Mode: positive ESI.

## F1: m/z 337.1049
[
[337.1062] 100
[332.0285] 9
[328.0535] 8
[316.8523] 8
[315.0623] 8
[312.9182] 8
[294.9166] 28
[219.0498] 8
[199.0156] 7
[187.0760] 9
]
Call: Best ion formula, uncertain: C18H18NaO5+. This scan alone may not settle the call. tR 111 s.

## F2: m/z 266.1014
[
[266.1016] 90 = precursor
[249.1138] 7
[248.0905] 12 = C13H14NO4+ (H2O lost)
[159.0760] 8
[159.0033] 9
[148.0610] 68 = C5H10NO4+
[130.0490] 100 = C5H8NO3+
[102.0552] 30 = C4H8NO2+
[91.0515] 29
[84.0433] 28 = C4H6NO+
]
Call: Ion C13H16NO5+, likely [M+H]+ of C13H15NO5; structure open. This scan alone may not settle the call. tR 113 s.
Candidates for C13H15NO5 [M+H]+, with the chance of each: N-Phenylacetylglutamic acid, O=C(O)CCC(NC(=O)Cc1ccccc1)C(=O)O: 0.28 | other: 0.72

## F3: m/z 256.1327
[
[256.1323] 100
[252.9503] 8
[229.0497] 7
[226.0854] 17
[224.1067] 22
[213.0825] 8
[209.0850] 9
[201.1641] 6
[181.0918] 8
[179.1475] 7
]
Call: Best ion formula, uncertain: C16H18NO2+. tR 113 s.

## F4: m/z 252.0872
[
[252.0885] 15 = precursor
[234.9360] 4
[234.0728] 8
[207.0850] 20
[206.0809] 100 = C11H12NO3+ (CH2O2 lost)
[206.0512] 7
[188.0705] 11 = C11H10NO2+ (CH2O2 + H2O lost)
[146.0611] 18
[120.0796] 69 = C8H10N+
[118.0667] 4
]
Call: Ion C12H14NO5+, likely [M+H]+ of C12H13NO5; structure open. This scan alone may not settle the call. tR 118 s.
Candidates for C12H13NO5 [M+H]+, with the chance of each: n-carboxyacetyl-d-phenylalanine, O=C(O)CC(=O)NC(Cc1ccccc1)C(=O)O: 0.30 | 2-[(2-methoxy-2-oxoacetyl)amino]-3-phenylpropanoic acid, COC(=O)C(=O)NC(Cc1ccccc1)C(=O)O (in silico): 0.03 | other: 0.67

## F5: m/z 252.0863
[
[252.0858] 23 = precursor
[234.0737] 9 = C12H12NO4+ (H2O lost)
[207.0839] 9
[206.0811] 100 = C11H12NO3+ (CH2O2 lost)
[192.0656] 4
[189.0744] 3
[188.0699] 10 = C11H10NO2+ (CH2O2 + H2O lost)
[146.0587] 11 = C9H8NO+
[120.0803] 41 = C8H10N+ phenylalanine immonium
]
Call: [M+H]+ of C12H13NO5, probably n-carboxyacetyl-d-phenylalanine, O=C(O)CC(=O)NC(Cc1ccccc1)C(=O)O. Likely class: Carboxylic acids and derivatives. tR 119 s.
Candidates for C12H13NO5 [M+H]+, with the chance of each: n-carboxyacetyl-d-phenylalanine, O=C(O)CC(=O)NC(Cc1ccccc1)C(=O)O: 0.74 | other: 0.26

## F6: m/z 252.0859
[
[252.0864] 18 = precursor
[234.0755] 14 = C12H12NO4+ (H2O lost)
[207.0836] 7
[206.0803] 100 = C11H12NO3+ (CH2O2 lost)
[192.0622] 3
[188.0689] 8 = C11H10NO2+ (CH2O2 + H2O lost)
[166.0855] 5 = C9H12NO2+ from *NC(Cc1ccccc1)C(=O)O
[146.0600] 13 = C9H8NO+
[120.0794] 36 = C8H10N+ phenylalanine immonium
]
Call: [M+H]+ of C12H13NO5, probably n-carboxyacetyl-d-phenylalanine, O=C(O)CC(=O)NC(Cc1ccccc1)C(=O)O. Likely class: Carboxylic acids and derivatives. tR 120 s.
Candidates for C12H13NO5 [M+H]+, with the chance of each: n-carboxyacetyl-d-phenylalanine, O=C(O)CC(=O)NC(Cc1ccccc1)C(=O)O: 0.73 | other: 0.27

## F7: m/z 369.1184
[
[369.1184] 100 = precursor
[351.1087] 10 = C17H19O8+ (H2O lost)
[235.0917] 7
[207.0659] 30 = C11H11O4+
[203.0693] 52 = C12H11O3+
[193.0860] 43 = C11H13O3+
[159.0258] 8
[141.0169] 9 = C6H5O4+
[91.0529] 42 = C7H7+
[85.0302] 9
]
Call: Best ion formula, uncertain: C17H21O9+. tR 122 s.

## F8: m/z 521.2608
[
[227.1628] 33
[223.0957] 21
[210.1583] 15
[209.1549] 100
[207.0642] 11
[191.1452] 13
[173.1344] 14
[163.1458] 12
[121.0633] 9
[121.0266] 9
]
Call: Best ion formula, uncertain: C24H41O12+. This scan alone may not settle the call. tR 123 s.

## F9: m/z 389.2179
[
[225.1495] 8 = C13H21O3+
[210.1569] 16
[209.1533] 100 = C13H21O2+
[209.1287] 11
[191.1389] 17
[163.1425] 8
[149.0955] 11 = C10H13O+
[149.0556] 7
[147.1179] 11
[107.0856] 7 = C8H11+
]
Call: Ion C19H33O8+, likely [M+H]+ of C19H32O8; structure open. tR 125 s.

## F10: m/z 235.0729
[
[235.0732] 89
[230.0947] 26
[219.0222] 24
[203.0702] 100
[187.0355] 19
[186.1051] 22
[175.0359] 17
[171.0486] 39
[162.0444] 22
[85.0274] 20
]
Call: Best ion formula, uncertain: C14H12NaO2+. Much of the strong signal is not assigned to this ion. tR 127 s.

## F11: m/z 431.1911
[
[429.2095] 37
[429.1634] 14
[309.1245] 35
[267.1538] 14
[163.0622] 14
[147.0640] 100 = C6H11O4+
[129.0552] 78 = C6H9O3+
[127.0359] 13
[85.0276] 58 = C4H5O2+
[83.0510] 16
]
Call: Best ion formula, uncertain: C20H31O10+. tR 127 s.

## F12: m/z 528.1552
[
[528.1517] 79 = precursor
[366.1025] 9
[247.0954] 8 = C14H15O4+
[246.0822] 17
[245.0800] 100 = C14H13O4+
[229.0866] 17
[222.0724] 18
[203.0699] 37 = C12H11O3+
[187.0360] 25
[175.0379] 23 = C10H7O3+
]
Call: Best ion formula, uncertain: C23H30NO11S+. This scan alone may not settle the call. tR 127 s.

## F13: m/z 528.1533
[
[528.1552] 55 = precursor
[366.1006] 8
[247.0948] 11 = C14H15O4+
[246.0850] 17
[245.0803] 100 = C14H13O4+
[229.0848] 17 = C14H13O3+
[222.0759] 16 = C11H12NO4+
[203.0690] 32 = C12H11O3+
[187.0403] 10 = C8H11O3S+
[175.0402] 19 = C7H11O3S+
]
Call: Ion C23H30NO11S+, likely [M+H]+ of C23H29NO11S; structure open. This scan alone may not settle the call. tR 128 s.
Candidates for C23H29NO11S [M+H]+, with the chance of each: CC1(C)Oc2ccc3ccc(=O)oc3c2C(SCC(N)C(=O)O)C1OC1OC(CO)C(O)C(O)C1O (in silico): 0.14 | other: 0.86

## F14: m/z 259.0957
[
[259.0948] 100 = precursor
[252.9473] 13
[234.9414] 14
[229.0497] 42 = C13H9O4+ (C2H6 lost)
[217.0519] 9
[216.9377] 8
[215.0426] 7
[201.0549] 10 = C12H9O3+ (C3H6O lost)
[189.0525] 9 = C11H9O3+ (C4H6O lost)
[121.0285] 7 = C7H5O2+
]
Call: Best ion formula, uncertain: C15H15O4+. tR 130 s.
Candidates for C15H14O4 [M+H]+, with the chance of each: 5-Methoxyseselin, COc1cc2c(c3oc(=O)ccc13)C=CC(C)(C)O2: 0.10 | Xanthoxyletin, COc1c2c(cc3oc(=O)ccc13)OC(C)(C)C=C2: 0.09 | Alloxanthoxyletin, COc1cc2oc(=O)ccc2c2c1C=CC(C)(C)O2: 0.05 | other: 0.76

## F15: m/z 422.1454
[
[422.1462] 19 = precursor
[270.0791] 11 = C8H16NO9+
[260.1230] 13
[260.0934] 37
[242.1170] 27 = C15H16NO2+
[210.0909] 13 = C14H12NO+
[209.0523] 9
[188.0702] 27 = C11H10NO2+
[176.0672] 8
[134.0596] 100 = C8H8NO+
]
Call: Best ion formula, uncertain: C20H24NO9+. This scan alone may not settle the call. tR 132 s.

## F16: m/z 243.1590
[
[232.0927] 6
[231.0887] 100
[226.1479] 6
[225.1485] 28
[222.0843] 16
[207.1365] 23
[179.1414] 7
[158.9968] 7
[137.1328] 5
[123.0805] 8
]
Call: Ion C13H23O4+, likely [M+H]+ of C13H22O4; structure open. Much of the strong signal is not assigned to this ion. tR 134 s.

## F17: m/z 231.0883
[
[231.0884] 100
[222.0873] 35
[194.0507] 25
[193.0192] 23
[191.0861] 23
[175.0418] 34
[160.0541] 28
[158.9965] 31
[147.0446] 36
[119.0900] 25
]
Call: Unassigned. tR 135 s.

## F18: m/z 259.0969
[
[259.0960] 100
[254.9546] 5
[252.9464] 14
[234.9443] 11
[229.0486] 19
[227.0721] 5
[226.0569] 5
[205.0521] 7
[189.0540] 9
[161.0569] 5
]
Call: Best ion formula, uncertain: C15H15O4+. tR 139 s.

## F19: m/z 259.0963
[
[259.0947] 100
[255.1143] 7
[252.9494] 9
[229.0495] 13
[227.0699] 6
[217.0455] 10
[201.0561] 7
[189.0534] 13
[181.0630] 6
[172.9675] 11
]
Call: The ion is C15H15O4+. tR 140 s.

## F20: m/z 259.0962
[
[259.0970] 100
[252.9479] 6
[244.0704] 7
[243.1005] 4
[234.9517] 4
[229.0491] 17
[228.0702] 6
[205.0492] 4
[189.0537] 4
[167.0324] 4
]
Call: The ion is C15H15O4+. tR 143 s.

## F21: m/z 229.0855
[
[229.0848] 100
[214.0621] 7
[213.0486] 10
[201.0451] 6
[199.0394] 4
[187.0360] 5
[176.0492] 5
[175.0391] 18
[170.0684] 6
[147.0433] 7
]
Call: The ion is C14H13O3+. tR 145 s.

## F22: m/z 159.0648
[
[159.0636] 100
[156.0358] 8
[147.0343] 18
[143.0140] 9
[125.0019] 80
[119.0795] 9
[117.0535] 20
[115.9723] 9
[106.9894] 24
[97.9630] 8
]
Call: Best ion formula, uncertain: C7H11O4+. tR 146 s.

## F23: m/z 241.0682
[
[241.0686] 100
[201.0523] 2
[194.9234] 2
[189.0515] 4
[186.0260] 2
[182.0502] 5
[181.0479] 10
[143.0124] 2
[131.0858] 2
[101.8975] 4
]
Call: Best ion formula, uncertain: C9H14NaO6+. tR 147 s.

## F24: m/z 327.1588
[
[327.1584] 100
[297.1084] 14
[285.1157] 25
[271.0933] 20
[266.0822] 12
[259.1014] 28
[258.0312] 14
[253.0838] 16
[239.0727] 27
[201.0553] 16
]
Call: Ion C20H23O4+, likely [M+H]+ of C20H22O4; structure open. Much of the strong signal is not assigned to this ion. tR 151 s.

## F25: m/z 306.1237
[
[306.1235] 100 = precursor
[291.0958] 2
[259.0978] 2
[250.1061] 2
[249.1024] 25 = C16H13N2O+ (C2H3NO lost)
[248.0956] 2
[222.0887] 5 = C15H12NO+ (C3H4N2O lost)
[177.0680] 5 = C14H9+
[148.0414] 4
[130.0646] 17 = C9H8N+
]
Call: Ion C18H16N3O2+, likely [M+H]+ of C18H15N3O2; structure open. tR 151 s.

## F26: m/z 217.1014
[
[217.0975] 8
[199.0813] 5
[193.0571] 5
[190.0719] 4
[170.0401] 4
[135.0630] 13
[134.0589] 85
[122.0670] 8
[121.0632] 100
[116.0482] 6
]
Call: Candidate ion formulas, none certain: C9H17N2O2S+ 0.12. tR 152 s.

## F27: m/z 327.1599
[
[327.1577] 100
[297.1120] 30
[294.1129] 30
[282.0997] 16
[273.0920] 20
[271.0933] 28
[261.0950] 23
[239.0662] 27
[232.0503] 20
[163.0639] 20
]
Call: The ion is C20H23O4+. This scan alone may not settle the call. Much of the strong signal is not assigned to this ion. tR 157 s.

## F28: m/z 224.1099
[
[200.9791] 13
[199.9976] 9
[199.0717] 14
[182.9851] 12
[162.0500] 10
[140.9576] 10
[134.0602] 100 = C8H8NO+ (C4H10S lost)
[121.0654] 47 = C8H9O+
[116.0489] 13 = C8H6N+
[102.9679] 9
]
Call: Best ion formula, uncertain: C12H18NOS+. tR 160 s.

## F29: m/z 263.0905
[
[263.0909] 100 = precursor
[245.0734] 8
[232.0512] 8
[204.0697] 8
[203.0675] 53 = C12H11O3+ (C2H4O2 lost)
[191.0331] 24 = C10H7O4+ (C4H8O lost)
[187.0388] 9 = C11H7O3+ (C3H8O2 lost)
[177.0127] 8
[175.0376] 23 = C10H7O3+ (C4H8O2 lost)
[163.1365] 6
]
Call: Tentatively Khellactone, CC1(C)Oc2ccc3ccc(=O)oc3c2C(O)C1O (C14H14O5, [M+H]+). Likely class: Coumarins and derivatives. tR 163 s.
Candidates for C14H14O5 [M+H]+, with the chance of each: Khellactone, CC1(C)Oc2ccc3ccc(=O)oc3c2C(O)C1O: 0.56 | CC1(C)Oc2c(ccc3ccc(=O)oc23)C(O)C1O: 0.18 | CC1(C)Oc2cc3oc(=O)ccc3cc2C(O)C1O: 0.06 | CC1(C)Oc2c(c3ccccc3oc2=O)C(O)C1O: 0.03 | other: 0.17

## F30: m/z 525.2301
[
[525.2307] 100 = precursor
[523.2225] 7
[481.2418] 12 = C23H38NaO9+ (CO2 lost)
[349.6530] 6
[289.0526] 43
[287.1107] 7
[245.0817] 7 = C14H13O4+
[229.0878] 6
[218.0789] 14
[191.0646] 7
]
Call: Best ion formula, uncertain: C24H38NaO11+. This scan alone may not settle the call. tR 166 s.

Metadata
Species: Citrus sinensis
Acquired on: maXis 4G
Preparation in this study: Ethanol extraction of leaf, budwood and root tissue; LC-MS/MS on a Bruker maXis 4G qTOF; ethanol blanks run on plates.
This injection: setting: orchard grove; strain: Ruby Red scion; disease rating: 4.5; material: Roots; extract: ethanol; health: Sick; genotype: rootstock 897 (Cleo x Flying Dragon Trifoliate)
Project: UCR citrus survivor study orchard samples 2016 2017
Tags: citrus, HLB, greening, leaf, orange, orchard
